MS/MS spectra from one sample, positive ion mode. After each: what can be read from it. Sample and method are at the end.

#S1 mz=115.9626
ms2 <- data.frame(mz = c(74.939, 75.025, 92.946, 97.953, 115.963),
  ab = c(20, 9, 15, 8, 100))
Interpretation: Reads as inorganic or metal-containing ion. Confidence 0.80. Retention time: 662 s.

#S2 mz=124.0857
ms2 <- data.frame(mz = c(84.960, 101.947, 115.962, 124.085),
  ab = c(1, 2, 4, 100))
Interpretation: Likely formula C6H9N3 ([M+H]+, ion C6H10N3+). Retention time: 654 s.

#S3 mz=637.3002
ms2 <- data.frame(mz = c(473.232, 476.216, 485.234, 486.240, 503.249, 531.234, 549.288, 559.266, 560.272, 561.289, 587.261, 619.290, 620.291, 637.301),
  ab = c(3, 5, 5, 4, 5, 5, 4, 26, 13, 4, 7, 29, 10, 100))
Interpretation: Ion formula probably C37H41N4O6+. Confidence 0.71. Retention time: 657 s.
Annotated peaks: m/z 485.234 C25H33N4O6+ (C12H8 lost); m/z 486.240 C34H32NO2+ (C3H9N3O4 lost); m/z 531.234 C33H31N4O3+ (C4H10O3 lost); m/z 559.266 C35H35N4O3+ (C2H6O3 lost); m/z 587.261 C36H35N4O4+ (CH6O2 lost); m/z 619.290 C37H39N4O5+ (H2O lost); m/z 637.301 C37H41N4O6+ (precursor)

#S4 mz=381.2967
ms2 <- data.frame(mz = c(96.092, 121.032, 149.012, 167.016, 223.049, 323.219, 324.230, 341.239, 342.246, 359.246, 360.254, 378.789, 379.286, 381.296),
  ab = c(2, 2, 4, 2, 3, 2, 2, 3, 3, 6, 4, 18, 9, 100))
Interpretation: Ion formula C21H42NaO4+; adduct and structure open. Another ion of the same compound would help confirm this. Retention time: 624 s.

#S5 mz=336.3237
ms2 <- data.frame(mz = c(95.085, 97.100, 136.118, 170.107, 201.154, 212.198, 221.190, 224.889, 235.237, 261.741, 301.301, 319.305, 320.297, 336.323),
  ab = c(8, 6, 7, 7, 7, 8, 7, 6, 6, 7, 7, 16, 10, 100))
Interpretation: Ion formula probably C22H42NO+. This scan alone may not settle the call. Retention time: 640 s.

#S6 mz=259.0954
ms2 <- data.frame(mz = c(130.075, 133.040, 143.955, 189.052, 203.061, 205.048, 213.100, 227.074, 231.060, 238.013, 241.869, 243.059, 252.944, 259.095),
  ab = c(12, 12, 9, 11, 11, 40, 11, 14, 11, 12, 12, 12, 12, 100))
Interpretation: Ion formula probably C15H15O4+. Retention time: 691 s.

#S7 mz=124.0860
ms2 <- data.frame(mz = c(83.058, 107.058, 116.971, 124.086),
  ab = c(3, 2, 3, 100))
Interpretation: Ion formula C6H10N3+; adduct and structure open. This scan alone may not settle the call. Retention time: 622 s.

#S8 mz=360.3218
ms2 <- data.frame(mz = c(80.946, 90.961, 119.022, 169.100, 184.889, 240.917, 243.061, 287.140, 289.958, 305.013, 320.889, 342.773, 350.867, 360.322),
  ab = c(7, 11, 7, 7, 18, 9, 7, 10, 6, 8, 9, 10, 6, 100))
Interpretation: Ion formula probably C22H43NNaO+. Another ion of the same compound would help confirm this. Retention time: 685 s.

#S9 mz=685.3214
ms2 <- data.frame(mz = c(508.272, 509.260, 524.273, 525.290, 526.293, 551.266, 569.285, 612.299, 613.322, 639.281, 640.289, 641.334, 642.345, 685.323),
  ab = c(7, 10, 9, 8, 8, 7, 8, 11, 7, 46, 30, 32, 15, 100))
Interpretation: Mass differences fit C2H6O to 639.281. Retention time: 670 s.

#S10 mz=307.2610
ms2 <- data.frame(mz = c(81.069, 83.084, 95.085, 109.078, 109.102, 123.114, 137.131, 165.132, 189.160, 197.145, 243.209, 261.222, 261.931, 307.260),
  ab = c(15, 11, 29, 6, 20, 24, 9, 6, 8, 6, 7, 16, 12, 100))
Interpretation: Ion formula C20H35O2+; adduct and structure open. This scan alone may not settle the call. Retention time: 657 s.

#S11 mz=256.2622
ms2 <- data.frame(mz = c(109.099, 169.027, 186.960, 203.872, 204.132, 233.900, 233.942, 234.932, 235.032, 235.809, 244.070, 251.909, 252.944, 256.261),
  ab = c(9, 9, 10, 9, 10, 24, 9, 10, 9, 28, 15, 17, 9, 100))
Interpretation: Ion formula probably C16H34NO+. This scan alone may not settle the call. Retention time: 631 s.

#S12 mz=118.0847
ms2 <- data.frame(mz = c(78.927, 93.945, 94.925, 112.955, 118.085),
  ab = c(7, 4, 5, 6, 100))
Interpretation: Ion formula C5H12NO2+; adduct and structure open. This scan alone may not settle the call. Retention time: 689 s.

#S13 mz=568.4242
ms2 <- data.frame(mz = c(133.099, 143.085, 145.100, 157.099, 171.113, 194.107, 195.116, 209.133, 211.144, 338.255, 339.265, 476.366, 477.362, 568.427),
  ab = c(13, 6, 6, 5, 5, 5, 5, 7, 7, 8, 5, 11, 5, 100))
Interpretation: Mass differences fit C3H9NO2 to 477.362. Low-mass fragments fit 145.100 C11H13+, 143.085 C11H11+. Retention time: 682 s.

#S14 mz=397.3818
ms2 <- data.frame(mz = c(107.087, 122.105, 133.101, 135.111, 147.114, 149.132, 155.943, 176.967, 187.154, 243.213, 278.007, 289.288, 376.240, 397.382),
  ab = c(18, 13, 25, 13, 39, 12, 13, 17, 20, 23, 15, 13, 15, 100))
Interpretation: Ion formula probably C29H49+. This scan alone may not settle the call. Some main peaks are unassigned, so the spectrum may be mixed. Retention time: 669 s.

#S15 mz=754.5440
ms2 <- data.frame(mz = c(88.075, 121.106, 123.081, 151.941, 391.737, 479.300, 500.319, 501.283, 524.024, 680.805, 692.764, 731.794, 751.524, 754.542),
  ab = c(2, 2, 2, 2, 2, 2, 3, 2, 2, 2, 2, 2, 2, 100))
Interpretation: Ion formula C40H77NNaO10+; adduct and structure open. Another ion of the same compound would help confirm this. Retention time: 677 s.

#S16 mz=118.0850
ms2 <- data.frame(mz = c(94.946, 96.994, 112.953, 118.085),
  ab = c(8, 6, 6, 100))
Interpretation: Ion formula probably C5H12NO2+. This scan alone may not settle the call. Retention time: 663 s.

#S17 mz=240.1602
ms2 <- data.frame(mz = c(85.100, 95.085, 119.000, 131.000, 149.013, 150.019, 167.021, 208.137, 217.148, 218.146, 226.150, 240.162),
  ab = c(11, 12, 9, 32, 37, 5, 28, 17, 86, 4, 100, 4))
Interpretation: Low-mass fragments fit 95.085 C7H11+, 85.100 C6H13+. Retention time: 625 s.

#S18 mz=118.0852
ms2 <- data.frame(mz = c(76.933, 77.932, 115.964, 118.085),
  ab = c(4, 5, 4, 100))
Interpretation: Ion formula probably C5H12NO2+. Retention time: 635 s.

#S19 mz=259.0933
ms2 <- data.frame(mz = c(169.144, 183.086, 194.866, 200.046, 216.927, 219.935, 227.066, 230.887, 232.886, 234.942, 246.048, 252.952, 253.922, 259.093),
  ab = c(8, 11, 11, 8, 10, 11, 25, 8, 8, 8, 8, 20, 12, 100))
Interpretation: Ion formula probably C15H15O4+. This scan alone may not settle the call. Retention time: 652 s.

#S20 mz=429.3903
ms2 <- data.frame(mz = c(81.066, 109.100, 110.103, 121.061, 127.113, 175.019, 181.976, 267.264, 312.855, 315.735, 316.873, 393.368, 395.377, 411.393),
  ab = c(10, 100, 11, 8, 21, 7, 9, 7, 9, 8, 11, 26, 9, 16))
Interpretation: Ion formula probably C26H53O4+. This scan alone may not settle the call. Confidence 0.81. Retention time: 687 s.
Annotated peaks: m/z 109.100 C8H13+; m/z 267.264 C18H35O+ (C8H18O3 lost); m/z 393.368 C26H49O2+ (2 H2O lost)

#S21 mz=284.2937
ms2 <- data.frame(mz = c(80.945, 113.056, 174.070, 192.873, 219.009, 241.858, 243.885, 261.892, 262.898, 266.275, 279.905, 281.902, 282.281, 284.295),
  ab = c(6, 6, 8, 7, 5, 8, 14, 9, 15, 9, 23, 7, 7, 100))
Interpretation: Ion formula probably C18H38NO+. Retention time: 688 s.

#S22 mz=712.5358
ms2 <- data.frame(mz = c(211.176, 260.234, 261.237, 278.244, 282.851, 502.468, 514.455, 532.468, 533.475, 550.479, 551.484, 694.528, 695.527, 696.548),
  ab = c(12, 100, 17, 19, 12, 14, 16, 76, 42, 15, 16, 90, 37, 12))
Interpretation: Tentatively the lipid HexCer 34:3;O3 (C40H73NO9, [M+H]+). Confidence 0.64. Retention time: 668 s.
Annotated peaks: m/z 260.234 C18H30N+; m/z 278.244 C18H32NO+; m/z 532.468 C34H62NO3+ (C6H12O6 lost); m/z 533.475 C31H65O6+ (C9H9NO3 lost); m/z 550.479 C34H64NO4+ (C6H10O5 lost)

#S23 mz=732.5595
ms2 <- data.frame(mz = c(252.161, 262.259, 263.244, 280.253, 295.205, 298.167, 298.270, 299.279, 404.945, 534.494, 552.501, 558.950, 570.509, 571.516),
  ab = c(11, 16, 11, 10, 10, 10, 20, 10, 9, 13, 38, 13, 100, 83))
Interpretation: Tentatively the lipid HexCer 34:1;O4 (C40H77NO10, [M+H]+). Confidence 0.64. Retention time: 679 s.
Annotated peaks: m/z 295.205 C21H27O+; m/z 298.270 C18H36NO2+; m/z 570.509 C34H68NO5+ (C6H10O5 lost)

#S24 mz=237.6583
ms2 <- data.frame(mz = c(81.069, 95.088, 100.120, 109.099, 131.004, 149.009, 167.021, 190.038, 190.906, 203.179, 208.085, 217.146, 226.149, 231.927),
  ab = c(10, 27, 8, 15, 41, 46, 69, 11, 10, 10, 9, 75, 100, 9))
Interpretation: Unknown. Retention time: 624 s.

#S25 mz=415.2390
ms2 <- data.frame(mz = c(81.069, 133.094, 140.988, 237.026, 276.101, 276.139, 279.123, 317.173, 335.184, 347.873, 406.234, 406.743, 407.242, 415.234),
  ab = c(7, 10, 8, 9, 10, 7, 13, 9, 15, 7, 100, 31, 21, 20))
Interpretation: Unknown. Retention time: 632 s.

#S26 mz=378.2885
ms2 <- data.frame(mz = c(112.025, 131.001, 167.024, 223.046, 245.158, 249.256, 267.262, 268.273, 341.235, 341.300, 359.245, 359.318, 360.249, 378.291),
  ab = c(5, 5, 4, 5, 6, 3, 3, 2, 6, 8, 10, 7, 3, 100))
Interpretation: Not annotated. Retention time: 627 s.

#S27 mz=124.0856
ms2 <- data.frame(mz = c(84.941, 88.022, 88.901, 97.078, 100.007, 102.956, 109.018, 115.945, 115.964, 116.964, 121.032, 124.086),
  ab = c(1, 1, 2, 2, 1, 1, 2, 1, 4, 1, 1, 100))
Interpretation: Ion formula probably C6H10N3+. This scan alone may not settle the call. Retention time: 689 s.

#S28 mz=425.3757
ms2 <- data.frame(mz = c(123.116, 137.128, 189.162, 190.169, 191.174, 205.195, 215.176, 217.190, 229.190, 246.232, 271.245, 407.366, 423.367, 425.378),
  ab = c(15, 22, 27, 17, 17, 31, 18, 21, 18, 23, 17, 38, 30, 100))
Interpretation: Ion formula C30H49O+; adduct and structure open. Retention time: 658 s.

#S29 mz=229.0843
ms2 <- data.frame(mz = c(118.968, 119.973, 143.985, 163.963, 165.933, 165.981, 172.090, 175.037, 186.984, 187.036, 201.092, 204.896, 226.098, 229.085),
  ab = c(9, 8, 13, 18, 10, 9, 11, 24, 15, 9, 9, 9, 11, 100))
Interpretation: Ion formula C14H13O3+; adduct and structure open. This scan alone may not settle the call. Retention time: 621 s.

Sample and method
Source: Citrus sinensis
Acquired on: maXis 4G
Preparation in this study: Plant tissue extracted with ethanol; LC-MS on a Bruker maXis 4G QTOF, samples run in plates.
Material: Roots
Health: Survivor
Strain: Parson Brown
Genotype: rootstock: Sour Orange
Hlb disease rating: 2.5
Title: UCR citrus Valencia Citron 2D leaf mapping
